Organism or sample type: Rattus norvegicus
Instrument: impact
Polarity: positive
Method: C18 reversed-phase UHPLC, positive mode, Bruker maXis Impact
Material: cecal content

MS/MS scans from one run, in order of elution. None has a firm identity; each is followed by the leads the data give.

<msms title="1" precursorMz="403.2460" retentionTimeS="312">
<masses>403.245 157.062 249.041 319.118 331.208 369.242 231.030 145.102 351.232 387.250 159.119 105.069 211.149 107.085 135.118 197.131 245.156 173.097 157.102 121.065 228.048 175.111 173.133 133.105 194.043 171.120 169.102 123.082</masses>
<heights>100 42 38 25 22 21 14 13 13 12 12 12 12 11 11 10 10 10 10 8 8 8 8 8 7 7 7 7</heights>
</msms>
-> Fragments with one fitting formula: 173.133 C13H17+, 169.102 C13H13+, 157.102 C12H13+, 145.102 C11H13+, 123.082 C8H11O+, 107.085 C8H11+.

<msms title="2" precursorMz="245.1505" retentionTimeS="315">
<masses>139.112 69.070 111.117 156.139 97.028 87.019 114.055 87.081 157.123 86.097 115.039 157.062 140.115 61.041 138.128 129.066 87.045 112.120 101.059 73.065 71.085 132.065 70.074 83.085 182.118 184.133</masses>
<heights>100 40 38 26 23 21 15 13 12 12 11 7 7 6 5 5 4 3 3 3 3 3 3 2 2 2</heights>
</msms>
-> [M+H]+ of C11H20N2O4; best candidate, uncertain: 2-(carbamoylcarbamoyl)-2-ethyl-3-methylhexanoic acid, CCCC(C)C(CC)(C(=O)O)C(=O)NC(N)=O. Confidence 0.63.
Structure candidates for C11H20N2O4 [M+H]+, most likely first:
- 2-(carbamoylcarbamoyl)-2-ethyl-3-methylhexanoic acid, CCCC(C)C(CC)(C(=O)O)C(=O)NC(N)=O (0.63)
- none of these (0.37)
Peak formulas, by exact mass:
- 69.070 C5H9+
- 86.097 C5H12N+
- 87.019 C2H3N2O2+
- 87.081 C5H11O+
- 97.028 C5H5O2+
- 111.117 C8H15+
- 114.055 C5H8NO2+
- 115.039 C5H7O3+
- 129.066 C5H9N2O2+
- 138.128 C9H16N+
- 139.112 C9H15O+
- 156.139 C9H18NO+
- 157.062 C6H9N2O3+
- 157.123 C9H17O2+

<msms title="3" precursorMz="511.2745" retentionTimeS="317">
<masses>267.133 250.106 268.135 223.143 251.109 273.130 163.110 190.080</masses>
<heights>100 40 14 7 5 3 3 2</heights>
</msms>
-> Best ion formula, uncertain: C22H40N4NaO8+. Confidence 0.53.
Peak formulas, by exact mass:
- 223.143 C10H20N2NaO2+
- 250.106 C11H17NNaO4+
- 267.133 C11H20N2NaO4+

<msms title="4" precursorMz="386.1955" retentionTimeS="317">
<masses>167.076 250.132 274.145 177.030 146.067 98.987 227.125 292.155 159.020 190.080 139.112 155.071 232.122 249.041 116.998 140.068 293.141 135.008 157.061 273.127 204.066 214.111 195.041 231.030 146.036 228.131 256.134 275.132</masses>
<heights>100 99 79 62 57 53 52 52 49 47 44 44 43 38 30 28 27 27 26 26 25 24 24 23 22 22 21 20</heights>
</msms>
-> Fragments with one fitting formula: 157.061 C6H9N2O3+, 155.071 C8H11O3+.

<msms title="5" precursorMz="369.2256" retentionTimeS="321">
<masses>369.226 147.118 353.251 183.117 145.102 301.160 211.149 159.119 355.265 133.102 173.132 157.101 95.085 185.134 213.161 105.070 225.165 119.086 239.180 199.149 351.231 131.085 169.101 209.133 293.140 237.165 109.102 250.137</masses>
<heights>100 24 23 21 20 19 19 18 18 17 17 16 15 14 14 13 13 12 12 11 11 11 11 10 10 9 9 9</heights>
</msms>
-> Best ion formula, uncertain: C18H34NaO6+. Another ion of the same compound would help confirm this.

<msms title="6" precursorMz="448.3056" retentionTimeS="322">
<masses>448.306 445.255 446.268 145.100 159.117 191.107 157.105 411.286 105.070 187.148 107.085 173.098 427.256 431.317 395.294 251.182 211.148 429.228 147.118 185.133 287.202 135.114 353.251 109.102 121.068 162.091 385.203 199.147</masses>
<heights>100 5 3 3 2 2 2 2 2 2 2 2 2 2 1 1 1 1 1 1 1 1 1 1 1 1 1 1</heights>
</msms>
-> Best ion formula, uncertain: C26H42NO5+.

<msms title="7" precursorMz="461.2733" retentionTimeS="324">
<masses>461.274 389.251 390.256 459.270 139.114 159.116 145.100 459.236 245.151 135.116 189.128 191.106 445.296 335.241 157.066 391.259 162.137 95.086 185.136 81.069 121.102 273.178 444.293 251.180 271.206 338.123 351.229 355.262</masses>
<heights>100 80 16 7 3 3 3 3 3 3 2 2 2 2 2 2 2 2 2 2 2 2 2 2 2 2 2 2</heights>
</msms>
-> Likely formula C21H42O9 ([M+Na]+, ion C21H42NaO9+). A better scan would help confirm this. Confidence 0.72.
Structure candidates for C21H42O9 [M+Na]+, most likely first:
- CCCCCCOCCOCCOCCOCCOCCOCCOCCC(=O)O (0.29)
- CC(O)COC(C)COC(C)COC(C)COC(C)COC(C)COCCC(=O)O (0.06)
- none of these (0.65)
Peak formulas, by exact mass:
- 389.251 C18H38NaO7+

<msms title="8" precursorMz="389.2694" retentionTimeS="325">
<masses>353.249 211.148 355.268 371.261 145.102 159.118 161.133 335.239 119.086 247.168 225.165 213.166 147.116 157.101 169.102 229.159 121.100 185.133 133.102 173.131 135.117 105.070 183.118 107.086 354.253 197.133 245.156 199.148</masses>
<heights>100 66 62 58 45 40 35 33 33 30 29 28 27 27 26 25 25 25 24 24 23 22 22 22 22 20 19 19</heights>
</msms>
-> Likely CC(CCC(=O)O)C1CCC2C3C(O)C(O)C4CC(O)CCC4(C)C3CC(O)C12C or a close isomer (C24H40O6, [M+H-2H2O]+). Class: Steroids and steroid derivatives. Confidence 0.80.
Structure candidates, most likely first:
- 3beta,7alpha,12alpha-Trihydroxychol-5-en-24-oic Acid, CC(CCC(=O)O)C1CCC2C3C(O)C=C4CC(O)CCC4(C)C3CC(O)C12C as [M+H-H2O]+ (0.11)
- CC(CCC(=O)O)C1CCC2C3C(O)C(O)C4CC(O)CCC4(C)C3CC(O)C12C as [M+H-2H2O]+ (0.05)
- CC(CCC(=O)O)C1CCC2C3C(=O)C(O)C4CC(O)CCC4(C)C3CCC12C as [M+H-H2O]+ (0.04)
- none of these (0.80)
Peak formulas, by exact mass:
- 105.070 C8H9+
- 107.086 C8H11+
- 119.086 C9H11+
- 133.102 C10H13+
- 135.117 C10H15+
- 145.102 C11H13+
- 157.101 C12H13+
- 161.133 C12H17+
- 169.102 C13H13+
- 183.118 C14H15+
- 185.133 C14H17+
- 197.133 C15H17+
- 199.148 C15H19+
- 211.148 C16H19+
- 225.165 C17H21+
- 229.159 C16H21O+
- 335.239 C24H31O+
- 353.249 C24H33O2+
- 371.261 C24H35O3+

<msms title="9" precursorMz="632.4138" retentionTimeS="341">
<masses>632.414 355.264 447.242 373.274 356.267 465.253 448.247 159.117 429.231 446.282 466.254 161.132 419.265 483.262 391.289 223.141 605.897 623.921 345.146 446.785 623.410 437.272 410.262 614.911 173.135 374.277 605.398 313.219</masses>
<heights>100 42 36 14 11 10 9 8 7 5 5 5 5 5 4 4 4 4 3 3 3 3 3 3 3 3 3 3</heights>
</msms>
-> Fragments with one fitting formula: 161.132 C12H17+, 159.117 C12H15+.

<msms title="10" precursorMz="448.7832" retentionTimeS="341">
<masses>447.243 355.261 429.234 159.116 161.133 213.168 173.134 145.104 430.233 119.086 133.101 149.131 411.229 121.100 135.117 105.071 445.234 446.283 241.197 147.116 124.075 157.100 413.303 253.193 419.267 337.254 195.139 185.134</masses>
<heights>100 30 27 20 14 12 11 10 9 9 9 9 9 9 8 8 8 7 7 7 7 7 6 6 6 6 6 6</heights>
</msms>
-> Fragments with one fitting formula: 173.134 C13H17+, 161.133 C12H17+, 135.117 C10H15+, 133.101 C10H13+, 119.086 C9H11+, 105.071 C8H9+.

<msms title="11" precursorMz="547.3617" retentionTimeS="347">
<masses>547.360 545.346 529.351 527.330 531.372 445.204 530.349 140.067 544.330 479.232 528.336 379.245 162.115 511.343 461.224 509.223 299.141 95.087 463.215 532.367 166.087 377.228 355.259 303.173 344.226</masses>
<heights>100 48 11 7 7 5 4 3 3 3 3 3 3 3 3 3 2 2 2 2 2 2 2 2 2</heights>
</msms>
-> Best ion formula, uncertain: C30H52NaO7+.

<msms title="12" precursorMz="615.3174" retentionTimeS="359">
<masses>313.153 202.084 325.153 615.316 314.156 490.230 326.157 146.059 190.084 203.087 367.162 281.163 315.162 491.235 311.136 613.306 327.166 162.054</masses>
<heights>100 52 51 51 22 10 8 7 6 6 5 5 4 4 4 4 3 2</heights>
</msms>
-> [M+Na]+ of C33H44N4O6, probably Urobilinogen, CCC1=C(C)C(Cc2[nH]c(Cc3[nH]c(CC4NC(=O)C(C)=C4CC)c(C)c3CCC(=O)O)c(CCC(=O)O)c2C)NC1=O. Confidence 0.72.
Structure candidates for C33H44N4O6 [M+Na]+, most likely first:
- Urobilinogen, CCC1=C(C)C(Cc2[nH]c(Cc3[nH]c(CC4NC(=O)C(C)=C4CC)c(C)c3CCC(=O)O)c(CCC(=O)O)c2C)NC1=O (0.72)
- CCC1=C(C)C(Cc2[nH]c(Cc3[nH]c(CC4NC(=O)C(CC)=C4C)c(C)c3CCC(=O)O)c(CCC(=O)O)c2C)NC1=O (0.08)
- none of these (0.20)
Peak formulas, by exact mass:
- 202.084 C10H13NNaO2+
- 281.163 C16H22N2NaO+
- 313.153 C16H22N2NaO3+
- 490.230 C26H33N3NaO5+
- 615.316 C33H44N4NaO6+ precursor

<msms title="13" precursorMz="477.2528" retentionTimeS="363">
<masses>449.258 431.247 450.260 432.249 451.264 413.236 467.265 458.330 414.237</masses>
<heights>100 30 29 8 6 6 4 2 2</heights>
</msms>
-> Neutral losses: CO to 449.258, CH2O2 to 431.247.

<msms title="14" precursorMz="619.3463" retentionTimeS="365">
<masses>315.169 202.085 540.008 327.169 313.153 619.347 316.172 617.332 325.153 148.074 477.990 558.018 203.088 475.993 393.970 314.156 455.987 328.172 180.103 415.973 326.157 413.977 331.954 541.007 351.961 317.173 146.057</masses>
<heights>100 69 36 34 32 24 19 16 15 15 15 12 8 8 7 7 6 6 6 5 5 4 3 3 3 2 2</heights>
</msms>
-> [M+Na]+ of C33H48N4O6, probably Stercobilinogen, CCC1C(=O)NC(Cc2[nH]c(Cc3[nH]c(CC4NC(=O)C(C)C4CC)c(C)c3CCC(=O)O)c(CCC(=O)O)c2C)C1C. Confidence 0.71.
Structure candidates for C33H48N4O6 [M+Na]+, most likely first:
- Stercobilinogen, CCC1C(=O)NC(Cc2[nH]c(Cc3[nH]c(CC4NC(=O)C(C)C4CC)c(C)c3CCC(=O)O)c(CCC(=O)O)c2C)C1C (0.71)
- none of these (0.29)
Peak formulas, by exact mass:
- 148.074 C7H11NNaO+
- 180.103 C10H14NO2+
- 202.085 C10H13NNaO2+
- 619.347 C33H48N4NaO6+ precursor

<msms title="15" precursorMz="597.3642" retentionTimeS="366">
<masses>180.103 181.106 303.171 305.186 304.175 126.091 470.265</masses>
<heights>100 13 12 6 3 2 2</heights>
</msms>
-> [M+H]+ of C33H48N4O6, probably Stercobilinogen, CCC1C(=O)NC(Cc2[nH]c(Cc3[nH]c(CC4NC(=O)C(C)C4CC)c(C)c3CCC(=O)O)c(CCC(=O)O)c2C)C1C. Class: Tetrapyrroles and derivatives. Confidence 0.71.
Structure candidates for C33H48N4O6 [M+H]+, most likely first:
- Stercobilinogen, CCC1C(=O)NC(Cc2[nH]c(Cc3[nH]c(CC4NC(=O)C(C)C4CC)c(C)c3CCC(=O)O)c(CCC(=O)O)c2C)C1C (0.71)
- none of these (0.29)
Peak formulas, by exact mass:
- 180.103 C10H14NO2+
- 303.171 C17H23N2O3+
- 305.186 C17H25N2O3+

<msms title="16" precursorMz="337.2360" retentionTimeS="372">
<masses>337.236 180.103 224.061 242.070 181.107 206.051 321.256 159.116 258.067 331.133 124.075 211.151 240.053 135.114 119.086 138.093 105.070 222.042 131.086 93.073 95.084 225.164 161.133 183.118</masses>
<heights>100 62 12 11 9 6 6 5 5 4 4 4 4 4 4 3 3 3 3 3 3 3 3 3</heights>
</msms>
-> Best ion formula, uncertain: C18H34NaO4+. A better scan would help confirm this.

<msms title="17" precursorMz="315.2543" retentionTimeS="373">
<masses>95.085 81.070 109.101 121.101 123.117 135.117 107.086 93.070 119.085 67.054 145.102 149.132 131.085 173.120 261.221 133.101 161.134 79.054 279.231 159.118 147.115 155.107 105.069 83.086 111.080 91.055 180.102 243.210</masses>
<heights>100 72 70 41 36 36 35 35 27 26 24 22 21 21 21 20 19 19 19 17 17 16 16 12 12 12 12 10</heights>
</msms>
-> Likely formula C18H34O4 ([M+H]+, ion C18H35O4+). A better scan would help confirm this. Confidence 0.71.
Peak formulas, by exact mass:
- 67.054 C5H7+
- 79.054 C6H7+
- 81.070 C6H9+
- 83.086 C6H11+
- 91.055 C7H7+
- 93.070 C7H9+
- 95.085 C7H11+
- 105.069 C8H9+
- 107.086 C8H11+
- 109.101 C8H13+
- 111.080 C7H11O+
- 121.101 C9H13+
- 123.117 C9H15+
- 131.085 C10H11+
- 133.101 C10H13+
- 135.117 C10H15+
- 145.102 C11H13+
- 149.132 C11H17+
- 155.107 C9H15O2+
- 159.118 C12H15+
- 161.134 C12H17+
- 243.210 C18H27+
- 261.221 C18H29O+
- 279.231 C18H31O2+

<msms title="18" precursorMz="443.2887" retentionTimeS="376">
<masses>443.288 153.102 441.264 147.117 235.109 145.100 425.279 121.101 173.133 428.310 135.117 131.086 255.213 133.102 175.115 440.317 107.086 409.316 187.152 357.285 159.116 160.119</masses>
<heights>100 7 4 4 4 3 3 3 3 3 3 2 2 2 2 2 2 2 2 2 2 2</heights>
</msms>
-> Neutral losses: H2O to 425.279. Fragments with one fitting formula: 173.133 C13H17+, 147.117 C11H15+, 135.117 C10H15+, 133.102 C10H13+, 131.086 C10H11+, 121.101 C9H13+, 107.086 C8H11+.

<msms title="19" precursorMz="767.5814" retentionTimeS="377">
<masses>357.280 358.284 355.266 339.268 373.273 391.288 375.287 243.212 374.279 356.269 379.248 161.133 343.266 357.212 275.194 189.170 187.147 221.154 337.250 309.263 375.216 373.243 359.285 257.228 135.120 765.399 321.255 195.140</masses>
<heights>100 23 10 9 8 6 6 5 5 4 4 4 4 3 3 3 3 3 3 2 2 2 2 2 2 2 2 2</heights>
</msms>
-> [M+H]+ of C48H78O7; a weak lead is CC(CCC(=O)OC1CCC2(C)C(CCC3C2CC(O)C2(C)C(C(C)CCC(=O)O)CCC32)C1)C1CCC2C3CCC4CC(O)CCC4(C)C3CC(O)C12C or something close to it. Class: Steroids and steroid derivatives. Confidence 0.52.
Structure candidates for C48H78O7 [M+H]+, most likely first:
- CC(CCC(=O)OC1CCC2(C)C(C1)CC(O)C1C2CCC2(C)C(C(C)CCC(=O)O)CCC12)C1CCC2C3C(O)CC4CC(O)CCC4(C)C3CCC12C (0.12)
- CC(CCC(=O)OC1CCC2(C)C(CCC3C2CC(O)C2(C)C(C(C)CCC(=O)O)CCC32)C1)C1CCC2C3CCC4CC(O)CCC4(C)C3CC(O)C12C (0.08)
- CC(CCC(=O)O)C1CCC2C3C(O)CC4CC(OC(=O)CCC(C)C5CCC6C7CCC8CC(O)CCC8(C)C7CC(O)C56C)CCC4(C)C3CCC12C (0.03)
- CC(CCC(=O)OC1CCC2(C)C(C1)CC(O)C1C2CCC2(C)C(C(C)CCC(=O)O)CCC12)C1CCC2C3CC(O)C4CC(O)CCC4(C)C3CCC12C (0.03)
- CC(CCC(=O)OC1CC2CC(O)CCC2(C)C2CCC3(C)C(C(C)CCC(=O)O)CCC3C12)C1CCC2C3C(O)CC4CC(O)CCC4(C)C3CCC12C (0.03)
- none of these (0.71)
Peak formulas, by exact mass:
- 161.133 C12H17+
- 243.212 C18H27+
- 339.268 C24H35O+
- 355.266 C24H35O2+
- 357.280 C24H37O2+
- 373.273 C24H37O3+
- 379.248 C22H35O5+
